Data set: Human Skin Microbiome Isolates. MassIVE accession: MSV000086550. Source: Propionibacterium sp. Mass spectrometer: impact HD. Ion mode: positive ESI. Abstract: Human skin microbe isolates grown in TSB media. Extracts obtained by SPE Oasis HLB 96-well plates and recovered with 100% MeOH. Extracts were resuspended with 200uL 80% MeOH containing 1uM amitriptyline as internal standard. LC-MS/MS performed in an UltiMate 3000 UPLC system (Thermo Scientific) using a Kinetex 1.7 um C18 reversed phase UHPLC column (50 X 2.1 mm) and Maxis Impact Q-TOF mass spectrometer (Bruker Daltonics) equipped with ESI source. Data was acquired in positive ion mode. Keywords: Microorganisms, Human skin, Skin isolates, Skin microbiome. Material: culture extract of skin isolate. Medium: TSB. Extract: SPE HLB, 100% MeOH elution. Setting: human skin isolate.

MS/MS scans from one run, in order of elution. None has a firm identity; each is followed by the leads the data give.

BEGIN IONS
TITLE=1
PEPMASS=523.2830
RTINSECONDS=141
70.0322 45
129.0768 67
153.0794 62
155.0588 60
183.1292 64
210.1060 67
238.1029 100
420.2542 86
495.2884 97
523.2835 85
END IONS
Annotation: Neutral losses: CO to 495.2884.

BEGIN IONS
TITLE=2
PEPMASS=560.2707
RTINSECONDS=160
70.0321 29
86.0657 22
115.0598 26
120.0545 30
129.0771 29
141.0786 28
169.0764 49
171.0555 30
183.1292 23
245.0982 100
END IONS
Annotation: Small ions: 169.0764 C11H9N2+.

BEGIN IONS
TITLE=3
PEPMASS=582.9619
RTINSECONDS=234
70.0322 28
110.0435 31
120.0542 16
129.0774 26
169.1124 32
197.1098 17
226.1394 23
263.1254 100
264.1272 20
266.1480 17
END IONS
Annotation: Not annotated.

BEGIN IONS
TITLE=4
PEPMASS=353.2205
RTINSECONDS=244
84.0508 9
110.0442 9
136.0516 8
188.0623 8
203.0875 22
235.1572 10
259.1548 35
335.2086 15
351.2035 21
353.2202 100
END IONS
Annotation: Neutral losses: H2O to 335.2086.

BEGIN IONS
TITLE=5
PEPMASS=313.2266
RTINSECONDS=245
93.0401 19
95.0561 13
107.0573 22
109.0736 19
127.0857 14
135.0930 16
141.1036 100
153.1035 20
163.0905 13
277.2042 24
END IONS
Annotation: Neutral losses: 2 H2O to 277.2042.

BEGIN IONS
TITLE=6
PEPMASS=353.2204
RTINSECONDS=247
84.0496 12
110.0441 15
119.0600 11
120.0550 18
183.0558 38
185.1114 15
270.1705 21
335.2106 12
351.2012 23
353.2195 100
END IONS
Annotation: Small ions: 119.0600 C7H7N2+.

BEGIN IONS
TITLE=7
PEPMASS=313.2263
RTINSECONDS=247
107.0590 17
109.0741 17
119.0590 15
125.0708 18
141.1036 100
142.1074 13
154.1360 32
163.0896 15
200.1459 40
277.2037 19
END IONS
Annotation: Neutral losses: 2 H2O to 277.2037. Small ions: 125.0708 C6H9N2O+.

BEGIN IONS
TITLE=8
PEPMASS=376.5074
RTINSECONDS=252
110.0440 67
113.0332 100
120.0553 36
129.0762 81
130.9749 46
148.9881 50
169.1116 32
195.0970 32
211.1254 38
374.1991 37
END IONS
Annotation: Likely inorganic or metal-containing ion. This scan alone may not settle the call. Confidence 0.78.

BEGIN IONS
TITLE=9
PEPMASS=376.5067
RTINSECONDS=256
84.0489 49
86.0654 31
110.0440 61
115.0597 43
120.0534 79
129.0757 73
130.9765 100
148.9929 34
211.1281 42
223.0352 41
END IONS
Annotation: Likely inorganic or metal-containing ion. This scan alone may not settle the call. Confidence 0.77.

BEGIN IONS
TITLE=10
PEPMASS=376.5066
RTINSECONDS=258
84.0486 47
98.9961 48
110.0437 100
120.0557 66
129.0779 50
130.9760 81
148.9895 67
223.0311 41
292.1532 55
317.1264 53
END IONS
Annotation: Likely inorganic or metal-containing ion. This scan alone may not settle the call. Confidence 0.78.

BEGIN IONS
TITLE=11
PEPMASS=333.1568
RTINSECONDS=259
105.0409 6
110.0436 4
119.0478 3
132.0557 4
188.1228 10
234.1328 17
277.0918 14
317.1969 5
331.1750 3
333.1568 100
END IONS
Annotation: Small ions: 132.0557 C7H6N3+.

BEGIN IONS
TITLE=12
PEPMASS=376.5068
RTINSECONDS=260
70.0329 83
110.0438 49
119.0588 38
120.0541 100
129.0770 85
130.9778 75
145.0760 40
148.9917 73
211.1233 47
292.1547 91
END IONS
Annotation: Likely inorganic or metal-containing ion. This scan alone may not settle the call. Confidence 0.78.

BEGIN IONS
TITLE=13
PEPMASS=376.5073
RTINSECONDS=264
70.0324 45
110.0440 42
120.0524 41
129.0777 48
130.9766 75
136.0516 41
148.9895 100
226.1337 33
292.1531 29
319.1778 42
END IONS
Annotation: Likely inorganic or metal-containing ion. This scan alone may not settle the call. Confidence 0.78.

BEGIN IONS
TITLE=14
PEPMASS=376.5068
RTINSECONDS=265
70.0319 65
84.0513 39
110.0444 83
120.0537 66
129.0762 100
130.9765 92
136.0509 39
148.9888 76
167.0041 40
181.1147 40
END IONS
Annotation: Likely inorganic or metal-containing ion. This scan alone may not settle the call. Confidence 0.78.

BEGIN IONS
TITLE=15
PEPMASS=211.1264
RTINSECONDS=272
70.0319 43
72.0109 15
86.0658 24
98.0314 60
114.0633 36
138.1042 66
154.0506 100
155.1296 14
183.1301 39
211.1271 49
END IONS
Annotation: Neutral losses: CO to 183.1301.

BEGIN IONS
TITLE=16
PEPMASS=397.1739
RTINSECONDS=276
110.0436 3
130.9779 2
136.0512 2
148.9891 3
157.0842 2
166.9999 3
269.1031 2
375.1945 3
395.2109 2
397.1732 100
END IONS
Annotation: Ion formula probably C20H26N2NaO5+. This scan alone may not settle the call.

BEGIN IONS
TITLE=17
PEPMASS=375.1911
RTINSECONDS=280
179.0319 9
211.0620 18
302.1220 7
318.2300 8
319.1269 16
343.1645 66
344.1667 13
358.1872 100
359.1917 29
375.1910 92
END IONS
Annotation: Ion formula probably C20H27N2O5+. Another ion of the same compound would help confirm this.

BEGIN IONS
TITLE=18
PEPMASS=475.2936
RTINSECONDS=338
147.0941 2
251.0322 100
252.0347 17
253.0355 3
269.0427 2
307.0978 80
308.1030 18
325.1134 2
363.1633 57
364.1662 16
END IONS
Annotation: Ion formula probably C26H35N8O+. Another ion of the same compound would help confirm this. Much of the strong signal is not assigned to this ion.

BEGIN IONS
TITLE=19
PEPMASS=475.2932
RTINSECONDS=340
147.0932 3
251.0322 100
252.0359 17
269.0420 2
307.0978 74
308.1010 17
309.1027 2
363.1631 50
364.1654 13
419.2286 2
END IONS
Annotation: Ion formula probably C26H35N8O+. Another ion of the same compound would help confirm this. Much of the strong signal is not assigned to this ion.

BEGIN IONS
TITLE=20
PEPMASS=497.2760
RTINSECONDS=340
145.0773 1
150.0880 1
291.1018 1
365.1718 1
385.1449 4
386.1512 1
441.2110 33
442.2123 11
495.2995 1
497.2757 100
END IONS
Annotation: Ion formula probably C26H34N8NaO+. This scan alone may not settle the call. Confidence 0.78.
Peak formulas, by exact mass: 441.2110 = C22H26N8NaO+ loss of C4H8; 497.2757 = precursor

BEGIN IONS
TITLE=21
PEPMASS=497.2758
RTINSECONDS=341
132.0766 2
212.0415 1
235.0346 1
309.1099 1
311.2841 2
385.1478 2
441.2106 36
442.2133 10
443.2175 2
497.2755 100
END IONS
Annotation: Ion formula probably C26H34N8NaO+. This scan alone may not settle the call. Confidence 0.78.
Peak formulas, by exact mass: 441.2106 = C22H26N8NaO+ loss of C4H8; 497.2755 = precursor

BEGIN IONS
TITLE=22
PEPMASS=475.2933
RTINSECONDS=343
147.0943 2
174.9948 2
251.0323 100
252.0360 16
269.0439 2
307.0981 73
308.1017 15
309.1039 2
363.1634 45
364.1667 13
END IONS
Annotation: Ion formula probably C26H35N8O+. Another ion of the same compound would help confirm this. Much of the strong signal is not assigned to this ion.

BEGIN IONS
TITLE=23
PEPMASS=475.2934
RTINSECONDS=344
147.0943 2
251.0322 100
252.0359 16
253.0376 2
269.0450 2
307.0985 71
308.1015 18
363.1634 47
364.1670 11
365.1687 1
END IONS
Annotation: Ion formula probably C26H35N8O+. Another ion of the same compound would help confirm this. Much of the strong signal is not assigned to this ion.

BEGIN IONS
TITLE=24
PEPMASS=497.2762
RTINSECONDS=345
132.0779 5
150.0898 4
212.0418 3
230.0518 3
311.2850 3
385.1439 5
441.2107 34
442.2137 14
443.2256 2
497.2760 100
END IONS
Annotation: Ion formula probably C26H34N8NaO+. This scan alone may not settle the call. Confidence 0.78.
Peak formulas, by exact mass: 132.0779 = C7H11NNa+; 212.0418 = C7H5N6NaO+•; 441.2107 = C22H26N8NaO+ loss of C4H8; 497.2760 = precursor

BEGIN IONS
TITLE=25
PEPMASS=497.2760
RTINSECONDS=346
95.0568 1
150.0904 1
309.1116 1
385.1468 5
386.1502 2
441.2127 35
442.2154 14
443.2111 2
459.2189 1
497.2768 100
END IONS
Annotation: Ion formula probably C26H34N8NaO+. This scan alone may not settle the call. Confidence 0.78.
Peak formulas, by exact mass: 441.2127 = C22H26N8NaO+ loss of C4H8; 497.2768 = precursor

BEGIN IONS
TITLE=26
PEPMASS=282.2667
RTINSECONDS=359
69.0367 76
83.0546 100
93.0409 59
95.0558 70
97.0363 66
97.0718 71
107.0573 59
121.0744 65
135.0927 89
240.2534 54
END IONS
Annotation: Unassigned.

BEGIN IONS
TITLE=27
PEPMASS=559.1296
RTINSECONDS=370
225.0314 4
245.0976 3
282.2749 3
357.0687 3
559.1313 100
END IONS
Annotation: Ion formula probably C26H25ClN6NaO3S+. This scan alone may not settle the call. Confidence 0.69.
Structure candidates for C26H25ClN6O3S [M+Na]+, most likely first: 8% N#CCCN(C1CCCC1)S(=O)(=O)c1ccc(Nc2ncc3c(n2)-c2ccc(Cl)cc2NC(=O)C3)cc1; 3% [C-]#[N+]CCN(C1CCCC1)S(=O)(=O)c1ccc(Nc2ncc3c(n2)-c2ccc(Cl)cc2NC(=O)C3)cc1; 89% not listed
Peak formulas, by exact mass: 245.0976 = C13H18NaOS+; 559.1313 = precursor

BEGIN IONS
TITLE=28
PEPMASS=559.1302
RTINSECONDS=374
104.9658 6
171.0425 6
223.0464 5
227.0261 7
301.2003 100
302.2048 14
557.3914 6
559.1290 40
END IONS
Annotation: Ion formula probably C26H25ClN6NaO3S+. This scan alone may not settle the call.

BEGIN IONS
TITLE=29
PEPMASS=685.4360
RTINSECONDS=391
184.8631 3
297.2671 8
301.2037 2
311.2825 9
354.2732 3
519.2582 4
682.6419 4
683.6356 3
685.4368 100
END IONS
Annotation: Ion formula probably C42H63NaO4P+. This scan alone may not settle the call.

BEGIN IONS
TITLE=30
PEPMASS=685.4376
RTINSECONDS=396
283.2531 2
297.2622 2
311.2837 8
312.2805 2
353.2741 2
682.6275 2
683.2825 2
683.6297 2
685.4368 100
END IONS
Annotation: Ion formula probably C42H63NaO4P+. This scan alone may not settle the call. Confidence 0.77.
Peak formulas, by exact mass: 312.2805 = C23H36+•; 685.4368 = precursor

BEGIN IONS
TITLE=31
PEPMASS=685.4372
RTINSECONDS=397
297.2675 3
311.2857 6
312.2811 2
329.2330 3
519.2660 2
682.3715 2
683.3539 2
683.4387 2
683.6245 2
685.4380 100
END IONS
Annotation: Ion formula probably C42H63NaO4P+. This scan alone may not settle the call.

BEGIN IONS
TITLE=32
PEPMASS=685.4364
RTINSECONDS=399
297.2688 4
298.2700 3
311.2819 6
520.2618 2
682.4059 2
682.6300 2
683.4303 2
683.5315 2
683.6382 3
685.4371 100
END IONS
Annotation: Ion formula probably C42H63NaO4P+. This scan alone may not settle the call.

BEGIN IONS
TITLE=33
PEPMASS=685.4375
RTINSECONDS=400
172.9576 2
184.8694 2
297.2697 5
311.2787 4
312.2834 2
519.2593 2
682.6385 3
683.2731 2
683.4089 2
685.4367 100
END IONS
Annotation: Ion formula probably C42H63NaO4P+. This scan alone may not settle the call.

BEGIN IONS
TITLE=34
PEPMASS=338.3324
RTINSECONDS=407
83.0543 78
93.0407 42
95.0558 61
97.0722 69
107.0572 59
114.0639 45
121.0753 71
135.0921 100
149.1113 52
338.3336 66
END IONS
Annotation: Small ions: 135.0921 C8H11N2+.
